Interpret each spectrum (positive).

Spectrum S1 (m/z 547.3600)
• 81.0702[30] [C6H9+]
• 95.0858[46] [C7H11+]
• 107.0855[21] [C8H11+]
• 109.1014[25] [C8H13+]
• 119.0861[18] [C9H11+]
• 123.1171[18] [C9H15+]
• 133.1013[28] [C10H13+]
• 135.1176[18] [C10H15+]
• 140.0677[19]
• 145.1020[51] [C11H13+]
• 147.1176[25] [C11H15+]
• 148.0041[21]
• 157.1014[21] [C12H13+]
• 161.1333[20] [C12H17+]
• 215.1800[15] [C16H23+]
• 355.2651[19] [C24H35O2+]
• 361.2389[17] [C22H33O4+]
• 363.2539[17] [C22H35O4+]
• 379.3026[50]
• 395.3000[17] [C20H43O7+]
• 397.3099[84] [C27H41O2+]
• 413.3092[56]
• 415.3214[116] [C27H43O3+]
• 466.3546[23]
• 511.3449[20] [C32H47O5+ (2 H2O lost)]
• 529.3530[77] [C32H49O6+ (H2O lost)]
• 530.3610[18] [C32H50O6+•]
• 547.3631[999] [C32H51O7+ (precursor)]
Result: Best ion formula, uncertain: C32H51O7+. A better scan would help confirm this. RT = 3.8 min

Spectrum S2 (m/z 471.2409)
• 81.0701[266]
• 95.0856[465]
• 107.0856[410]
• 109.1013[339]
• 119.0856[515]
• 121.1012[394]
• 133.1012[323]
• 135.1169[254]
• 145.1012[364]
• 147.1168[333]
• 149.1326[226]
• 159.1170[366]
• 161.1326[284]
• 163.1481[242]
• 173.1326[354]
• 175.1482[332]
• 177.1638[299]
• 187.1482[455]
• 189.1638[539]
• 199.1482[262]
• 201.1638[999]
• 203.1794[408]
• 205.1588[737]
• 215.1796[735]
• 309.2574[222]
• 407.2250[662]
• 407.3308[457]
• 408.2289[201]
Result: Mass differences fit CH2O2 + H2O to 407.2250. Low-mass fragments fit 173.1326 C13H17+, 163.1481 C12H19+, 161.1326 C12H17+, 159.1170 C12H15+, 149.1326 C11H17+, 147.1168 C11H15+, 145.1012 C11H13+, 135.1169 C10H15+, 133.1012 C10H13+, 121.1012 C9H13+, 119.0856 C9H11+, 109.1013 C8H13+, 107.0856 C8H11+, 95.0856 C7H11+, 81.0701 C6H9+. Candidate ion formulas, none certain: C20H39O12+ 0.39; C24H39O7S+ 0.13. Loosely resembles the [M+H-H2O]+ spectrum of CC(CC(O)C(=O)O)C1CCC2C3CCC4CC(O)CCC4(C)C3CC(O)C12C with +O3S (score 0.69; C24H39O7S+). RT = 3.8 min

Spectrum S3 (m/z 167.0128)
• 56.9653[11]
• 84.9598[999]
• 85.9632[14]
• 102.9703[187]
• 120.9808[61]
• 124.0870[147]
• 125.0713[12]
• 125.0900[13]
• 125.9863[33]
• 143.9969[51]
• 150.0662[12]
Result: Likely inorganic or metal-containing ion. RT = 3.8 min

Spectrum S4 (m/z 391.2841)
• 81.0701[112] [C6H9+]
• 93.0700[67] [C7H9+]
• 95.0856[103] [C7H11+]
• 105.0700[92] [C8H9+]
• 107.0855[98] [C8H11+]
• 109.1012[135] [C8H13+]
• 119.0856[79] [C9H11+]
• 121.1012[98] [C9H13+]
• 133.1011[115] [C10H13+]
• 135.1168[120] [C10H15+]
• 145.1012[103] [C11H13+]
• 147.1168[178] [C11H15+]
• 149.0234[337] [C8H5O3+]
• 149.1325[74] [C11H17+]
• 159.1169[365] [C12H15+]
• 161.1325[177] [C12H17+]
• 173.1326[140] [C13H17+]
• 175.1481[65] [C13H19+]
• 185.1324[74] [C14H17+]
• 199.1480[100] [C15H19+]
• 213.1638[93] [C16H21+]
• 319.2418[98] [C24H31+ (H8O4 lost)]
• 337.2521[296] [C24H33O+ (3 H2O lost)]
• 338.2552[81]
• 355.2633[999] [C24H35O2+ (2 H2O lost)]
• 356.2666[306]
• 373.2740[277] [C24H37O3+ (H2O lost)]
• 374.2771[70]
Result: Likely 12-Ketolithocholic acid, CC(CCC(=O)O)C1CCC2C3CCC4CC(O)CCC4(C)C3CC(=O)C12C or a close isomer (C24H38O4, [M+H]+). RT = 3.9 min.
Candidates for C24H38O4 [M+H]+, with the chance of each: 0.27 12-Ketolithocholic acid, CC(CCC(=O)O)C1CCC2C3CCC4CC(O)CCC4(C)C3CC(=O)C12C; 0.12 3beta-Hydroxy-11-oxo-5beta-cholan-24-oic Acid, CC(CCC(=O)O)C1CCC2C3CCC4CC(O)CCC4(C)C3C(=O)CC12C; 0.06 3alpha,7beta-Dihydroxy-5beta-chol-22-en-24-oic Acid, CC(C=CC(=O)O)C1CCC2C3C(O)CC4CC(O)CCC4(C)C3CCC12C; 0.05 7beta-Hydroxy-12-oxo-5beta-cholan-24-oic Acid, CC(CCC(=O)O)C1CCC2C3C(O)CC4CCCCC4(C)C3CC(=O)C12C; 0.50 none of these

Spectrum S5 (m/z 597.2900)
• 81.0700[54] [C6H9+]
• 107.0858[75] [C8H11+]
• 109.1012[59] [C8H13+]
• 121.1012[55] [C9H13+]
• 126.0220[581] [C2H8NO3S+]
• 133.1011[60] [C10H13+]
• 147.1168[77] [C11H15+]
• 149.1324[60] [C11H17+]
• 159.1169[69] [C12H15+]
• 161.1322[81] [C12H17+]
• 175.1480[76] [C13H19+]
• 199.1479[75] [C15H19+]
• 201.1640[121] [C15H21+]
• 208.0634[196] [C7H14NO4S+]
• 209.1332[87]
• 213.1635[60] [C16H21+]
• 215.1794[114] [C16H23+]
• 227.1429[90] [C16H19O+]
• 319.2415[108]
• 321.2571[69]
• 337.2523[222]
• 338.2555[84]
• 339.2683[126] [C24H35O+]
• 462.2674[286]
• 463.2732[115]
• 464.2827[999] [C22H42NO9+]
• 465.2858[295]
• 482.2908[103]
Result: Tentatively Taurochenodeoxycholic acid 3-sulfate, CC(CCC(=O)NCCS(=O)(=O)O)C1CCC2C3C(O)CC4CC(OS(=O)(=O)O)CCC4(C)C3CCC12C or a related isomer (C26H45NO9S2, [M+NH4]+). RT = 3.9 min.
Candidates for C26H45NO9S2 [M+NH4]+, with the chance of each: 0.18 Taurochenodeoxycholic acid 3-sulfate, CC(CCC(=O)NCCS(=O)(=O)O)C1CCC2C3C(O)CC4CC(OS(=O)(=O)O)CCC4(C)C3CCC12C; 0.04 Taurochenodeoxycholic acid 7-sulfate, CC(CCC(=O)NCCS(=O)(=O)O)C1CCC2C3C(OS(=O)(=O)O)CC4CC(O)CCC4(C)C3CCC12C; 0.78 none of these

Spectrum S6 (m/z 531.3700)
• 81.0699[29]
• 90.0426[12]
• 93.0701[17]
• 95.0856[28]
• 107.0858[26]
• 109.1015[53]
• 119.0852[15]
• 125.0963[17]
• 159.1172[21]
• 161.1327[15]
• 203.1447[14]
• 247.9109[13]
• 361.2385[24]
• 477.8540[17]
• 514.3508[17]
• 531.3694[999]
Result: Low-mass fragments fit 161.1327 C12H17+, 159.1172 C12H15+, 119.0852 C9H11+, 109.1015 C8H13+, 107.0858 C8H11+, 95.0856 C7H11+, 93.0701 C7H9+, 81.0699 C6H9+. RT = 4.0 min

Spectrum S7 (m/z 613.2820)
• 81.0700[27]
• 95.0856[30]
• 105.0700[27]
• 126.0219[382] [C2H8NO3S+]
• 145.1015[34]
• 159.1171[72] [C12H15+]
• 185.1323[37]
• 199.1480[66] [C15H19+]
• 208.0637[118] [C7H14NO4S+]
• 209.1326[137]
• 211.1474[34]
• 213.1632[69] [C16H21+]
• 223.1483[33]
• 227.1435[131] [C16H19O+]
• 227.1785[53] [C17H23+]
• 229.1585[27]
• 241.1933[53]
• 319.2420[195]
• 320.2451[43]
• 337.2523[419]
• 338.2555[128]
• 462.2672[999] [C22H40NO9+]
• 463.2706[321]
• 480.2778[355]
• 481.2788[101]
• 498.2880[163]
• 499.2910[39]
• 516.3009[45] [C26H46NO7S+ (H3NO3S lost)]
Result: Tentatively 3-Sulfocholyltaurine, CC(CCC(=O)NCCS(=O)(=O)O)C1CCC2C3C(O)CC4CC(OS(=O)(=O)O)CCC4(C)C3CC(O)C12C or a related isomer (C26H45NO10S2, [M+NH4]+). RT = 4.0 min.
Candidates for C26H45NO10S2 [M+NH4]+, with the chance of each: 0.28 3-Sulfocholyltaurine, CC(CCC(=O)NCCS(=O)(=O)O)C1CCC2C3C(O)CC4CC(OS(=O)(=O)O)CCC4(C)C3CC(O)C12C; 0.14 CC(CCC(=O)NCCS(=O)(=O)O)C1CCC2C3C(OS(=O)(=O)O)CC4CC(O)CCC4(C)C3CC(O)C12C; 0.03 CC(CCC(=O)NCCS(=O)(=O)O)C1CCC2C3C(O)CC4CC(O)CCC4(C)C3CC(OS(=O)(=O)O)C12C (in silico); 0.55 none of these

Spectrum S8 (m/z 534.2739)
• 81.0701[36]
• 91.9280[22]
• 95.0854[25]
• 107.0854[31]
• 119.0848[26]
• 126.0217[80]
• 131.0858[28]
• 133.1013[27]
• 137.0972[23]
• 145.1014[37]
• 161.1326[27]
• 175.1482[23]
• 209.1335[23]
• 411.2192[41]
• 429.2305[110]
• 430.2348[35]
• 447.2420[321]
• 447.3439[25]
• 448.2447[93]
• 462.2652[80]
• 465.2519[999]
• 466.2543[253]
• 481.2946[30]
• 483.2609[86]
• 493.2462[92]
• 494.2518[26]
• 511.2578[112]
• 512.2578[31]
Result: Candidate ion formulas, none certain: C25H44NO9S+ 0.10. RT = 4.1 min

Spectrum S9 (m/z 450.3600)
• 67.0546[84] [C5H7+]
• 69.0703[79] [C5H9+]
• 71.0860[71] [C5H11+]
• 81.0700[208] [C6H9+]
• 93.0698[167] [C7H9+]
• 95.0855[221] [C7H11+]
• 107.0855[184] [C8H11+]
• 109.1012[216] [C8H13+]
• 119.0854[214] [C9H11+]
• 121.1013[181] [C9H13+]
• 133.1011[216] [C10H13+]
• 135.1168[77] [C10H15+]
• 139.0503[292]
• 139.1117[145] [C9H15O+]
• 145.1008[181] [C11H13+]
• 147.1169[209] [C11H15+]
• 159.1168[179] [C12H15+]
• 161.1330[87] [C12H17+]
• 173.1330[143] [C13H17+]
• 187.1484[80] [C14H19+]
• 199.1475[87] [C15H19+]
• 201.1632[75] [C15H21+]
• 289.2159[222] [C19H29O2+]
• 303.2304[67] [C20H31O2+]
• 397.3097[617] [C27H41O2+ (2 H2O + NH3 lost)]
• 398.3124[181]
• 415.3214[999] [C27H43O3+ (H2O + NH3 lost)]
• 416.3246[308]
Result: Best ion formula, uncertain: C27H48NO4+. RT = 4.1 min.
Candidates for C27H44O4 [M+NH4]+, with the chance of each: 0.10 Calcitetrol, C=C1C(=CC=C2CCCC3(C)C2CCC3C(C)CCC(O)C(C)(C)O)CC(O)CC1O; 0.04 1-alpha-25,26-dihydroxy-vitamin D3, C=C1C(=CC=C2CCCC3(C)C2CCC3C(C)CCCC(C)(O)CO)CC(O)CC1O; 0.86 none of these

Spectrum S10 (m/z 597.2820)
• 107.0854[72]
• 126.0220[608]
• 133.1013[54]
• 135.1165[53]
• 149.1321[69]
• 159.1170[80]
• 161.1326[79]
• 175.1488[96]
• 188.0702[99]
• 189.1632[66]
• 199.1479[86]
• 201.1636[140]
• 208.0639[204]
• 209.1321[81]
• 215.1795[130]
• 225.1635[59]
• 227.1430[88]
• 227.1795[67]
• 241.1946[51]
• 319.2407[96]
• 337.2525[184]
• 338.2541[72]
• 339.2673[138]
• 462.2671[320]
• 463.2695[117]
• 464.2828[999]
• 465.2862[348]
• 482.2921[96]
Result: Low-mass fragments fit 161.1326 C12H17+, 159.1170 C12H15+, 149.1321 C11H17+, 135.1165 C10H15+, 133.1013 C10H13+, 107.0854 C8H11+. RT = 4.1 min

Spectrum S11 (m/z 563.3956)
• 95.0856[340] [C7H11+]
• 107.0855[177] [C8H11+]
• 109.1013[245] [C8H13+]
• 119.0854[239] [C9H11+]
• 121.1012[296] [C9H13+]
• 133.1013[180] [C10H13+]
• 135.1167[278] [C10H15+]
• 145.1013[293] [C11H13+]
• 147.1169[286] [C11H15+]
• 159.1167[290] [C12H15+]
• 161.1327[207] [C12H17+]
• 163.1484[190] [C12H19+]
• 173.1325[238] [C13H17+]
• 185.1328[245] [C14H17+]
• 187.1483[353] [C14H19+]
• 189.1637[382] [C14H21+]
• 191.1794[977] [C14H23+]
• 199.1481[323] [C15H19+]
• 201.1637[428] [C15H21+]
• 203.1795[454] [C15H23+]
• 205.1587[318] [C14H21O+]
• 207.1745[212] [C14H23O+]
• 217.1591[511] [C15H21O+]
• 407.3308[381]
• 425.3419[946] [C29H45O2+]
• 426.3451[322]
• 453.3364[999] [C30H45O3+]
• 454.3395[353]
Result: Ion C33H55O7+, likely [M+H]+ of C33H54O7; structure open. RT = 4.1 min

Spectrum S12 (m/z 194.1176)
• 57.0705[7]
• 58.0656[172] [C3H8N+]
• 59.0496[18]
• 60.0814[8]
• 81.0701[9]
• 89.0597[22]
• 93.0699[5]
• 95.0859[6]
• 107.0493[18]
• 107.0860[5]
• 107.9598[19]
• 109.9583[26]
• 111.9683[5]
• 129.9791[5]
• 133.0643[5]
• 135.0440[496] [C8H7O2+ (C3H9N lost)]
• 135.1167[9]
• 136.0474[45]
• 138.0662[75]
• 141.9698[8]
• 149.0603[7]
• 149.1325[8]
• 151.0972[6]
• 152.0816[6]
• 153.0775[7]
• 170.9732[9]
• 194.1175[999] [C11H16NO2+ (precursor)]
Result: Ion C11H16NO2+, likely [M]+ of C11H16NO2; structure open. RT = 4.2 min.
Candidates for C11H16NO2 [M]+, with the chance of each: 0.56 (4-carboxyphenyl)methyl-trimethylazanium, C[N+](C)(C)Cc1ccc(C(=O)O)cc1; 0.06 (3-carboxyphenyl)methyl-trimethylazanium, C[N+](C)(C)Cc1cccc(C(=O)O)c1; 0.38 none of these

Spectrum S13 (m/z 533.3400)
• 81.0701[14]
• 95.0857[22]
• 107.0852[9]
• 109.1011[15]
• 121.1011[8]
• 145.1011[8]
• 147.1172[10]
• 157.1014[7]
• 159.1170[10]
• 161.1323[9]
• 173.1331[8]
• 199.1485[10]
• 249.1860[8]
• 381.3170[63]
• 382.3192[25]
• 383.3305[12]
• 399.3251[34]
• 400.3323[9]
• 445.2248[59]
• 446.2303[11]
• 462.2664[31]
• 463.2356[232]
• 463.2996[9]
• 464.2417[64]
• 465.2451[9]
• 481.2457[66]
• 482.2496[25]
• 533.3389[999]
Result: Low-mass fragments fit 109.1011 C8H13+, 95.0857 C7H11+, 81.0701 C6H9+. RT = 4.3 min

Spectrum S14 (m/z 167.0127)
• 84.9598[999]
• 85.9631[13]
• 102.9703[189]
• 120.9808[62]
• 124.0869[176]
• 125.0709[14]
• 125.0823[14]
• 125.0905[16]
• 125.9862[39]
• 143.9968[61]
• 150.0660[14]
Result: Likely calcium adduct ion: CaC5H7N2O2+. RT = 4.3 min

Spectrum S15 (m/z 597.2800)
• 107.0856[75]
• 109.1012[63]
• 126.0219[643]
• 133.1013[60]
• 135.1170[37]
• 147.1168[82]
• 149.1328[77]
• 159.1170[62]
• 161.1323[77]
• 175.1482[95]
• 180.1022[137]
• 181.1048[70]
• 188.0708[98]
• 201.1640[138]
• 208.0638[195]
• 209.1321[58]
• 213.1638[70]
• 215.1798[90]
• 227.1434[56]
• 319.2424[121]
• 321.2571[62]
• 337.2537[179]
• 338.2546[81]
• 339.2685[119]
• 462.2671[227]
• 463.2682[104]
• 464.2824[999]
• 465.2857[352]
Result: Low-mass fragments fit 161.1323 C12H17+, 159.1170 C12H15+, 149.1328 C11H17+, 147.1168 C11H15+, 133.1013 C10H13+, 109.1012 C8H13+, 107.0856 C8H11+. RT = 4.3 min

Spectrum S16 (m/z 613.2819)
• 85.0649[22]
• 105.0703[40] [C8H9+]
• 107.0858[23]
• 126.0219[403] [C2H8NO3S+]
• 133.1013[40] [C10H13+]
• 135.1163[34]
• 145.1017[24]
• 159.1171[72] [C12H15+]
• 161.1324[41] [C12H17+]
• 185.1333[25]
• 199.1481[77] [C15H19+]
• 208.0647[120] [C7H14NO4S+]
• 209.1322[130]
• 211.1480[47] [C16H19+]
• 213.1640[68] [C16H21+]
• 227.1430[145] [C16H19O+]
• 241.1951[38]
• 319.2417[195]
• 320.2439[51]
• 337.2520[384]
• 338.2559[106]
• 462.2672[999] [C22H40NO9+]
• 463.2711[316]
• 480.2771[342] [C22H42NO10+]
• 481.2785[89]
• 498.2890[160] [C23H48NO6S2+]
• 499.2908[47]
• 516.2984[68] [C26H46NO7S+ (H3NO3S lost)]
Result: Tentatively 3-Sulfocholyltaurine, CC(CCC(=O)NCCS(=O)(=O)O)C1CCC2C3C(O)CC4CC(OS(=O)(=O)O)CCC4(C)C3CC(O)C12C or a related isomer (C26H45NO10S2, [M+NH4]+). RT = 4.3 min.
Candidates for C26H45NO10S2 [M+NH4]+, with the chance of each: 0.28 3-Sulfocholyltaurine, CC(CCC(=O)NCCS(=O)(=O)O)C1CCC2C3C(O)CC4CC(OS(=O)(=O)O)CCC4(C)C3CC(O)C12C; 0.14 CC(CCC(=O)NCCS(=O)(=O)O)C1CCC2C3C(OS(=O)(=O)O)CC4CC(O)CCC4(C)C3CC(O)C12C; 0.03 CC(CCC(=O)NCCS(=O)(=O)O)C1CCC2C3C(O)CC4CC(O)CCC4(C)C3CC(OS(=O)(=O)O)C12C (in silico); 0.55 none of these

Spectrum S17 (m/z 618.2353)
• 140.0683[69] [C5H11NNaO2+]
• 148.0037[999]
• 180.1011[51] [C10H14NO2+]
• 185.2150[39]
• 395.2538[237]
• 478.2685[45] [C23H44NO5S2+]
• 484.2465[100]
• 502.2572[165]
• 503.2613[56]
• 520.2679[200]
• 521.2759[51] [C25H45O9S+ (CNNaOS lost)]
Result: Tentatively 3-Sulfocholyltaurine, CC(CCC(=O)NCCS(=O)(=O)O)C1CCC2C3C(O)CC4CC(OS(=O)(=O)O)CCC4(C)C3CC(O)C12C or a related isomer (C26H45NO10S2, [M+Na]+). Class: Steroids and steroid derivatives. RT = 4.3 min.
Candidates for C26H45NO10S2 [M+Na]+, with the chance of each: 0.14 3-Sulfocholyltaurine, CC(CCC(=O)NCCS(=O)(=O)O)C1CCC2C3C(O)CC4CC(OS(=O)(=O)O)CCC4(C)C3CC(O)C12C; 0.09 CC(CCC(=O)NCCS(=O)(=O)O)C1CCC2C3C(OS(=O)(=O)O)CC4CC(O)CCC4(C)C3CC(O)C12C; 0.07 CC(CCC(=O)NCCS(=O)(=O)O)C1CCC2C3C(OS(=O)(=O)O)C(O)C4CC(O)CCC4(C)C3CCC12C; 0.70 none of these

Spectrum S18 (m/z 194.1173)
• 58.0656[179] [C3H8N+]
• 59.0498[15]
• 60.0815[7]
• 89.0597[19]
• 107.0490[29] [C7H7O+ (C4H9NO lost)]
• 107.9598[19]
• 109.9587[17]
• 110.0712[7]
• 119.0848[6]
• 133.1008[7]
• 135.0440[532] [C8H7O2+ (C3H9N lost)]
• 135.1165[9]
• 136.0474[50]
• 136.0865[11]
• 137.0967[6]
• 138.0663[81]
• 149.0596[8]
• 150.0660[6]
• 152.0815[18]
• 153.9483[6]
• 170.9730[9]
• 194.1175[999] [C11H16NO2+ (precursor)]
Result: Ion C11H16NO2+, likely [M]+ of C11H16NO2; structure open. RT = 4.4 min.
Candidates for C11H16NO2 [M]+, with the chance of each: 0.56 (4-carboxyphenyl)methyl-trimethylazanium, C[N+](C)(C)Cc1ccc(C(=O)O)cc1; 0.06 (3-carboxyphenyl)methyl-trimethylazanium, C[N+](C)(C)Cc1cccc(C(=O)O)c1; 0.38 none of these

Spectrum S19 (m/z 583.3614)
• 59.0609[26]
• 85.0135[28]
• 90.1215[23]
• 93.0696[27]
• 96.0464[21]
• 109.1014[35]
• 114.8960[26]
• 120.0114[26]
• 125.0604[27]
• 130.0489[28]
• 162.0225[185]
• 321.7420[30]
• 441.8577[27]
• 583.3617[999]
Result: Best ion formula, uncertain: C33H52NaO7+. This ion alone may not settle the call. RT = 4.4 min

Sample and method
Sample origin: Mus musculus
MS platform: Q Exactive
Preparation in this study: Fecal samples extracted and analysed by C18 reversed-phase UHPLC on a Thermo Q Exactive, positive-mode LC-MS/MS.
Medium: high-fat diet
Latitude and longitude as deposited: 42.06 N, 87.67 W
Treatment: sleep disruption
Material: feces
Method: C18 RP UHPLC, Q Exactive, positive mode
Time: before sleep disruption
Strain: C57BL/6N
Study: ONR MouseStudy
Accession: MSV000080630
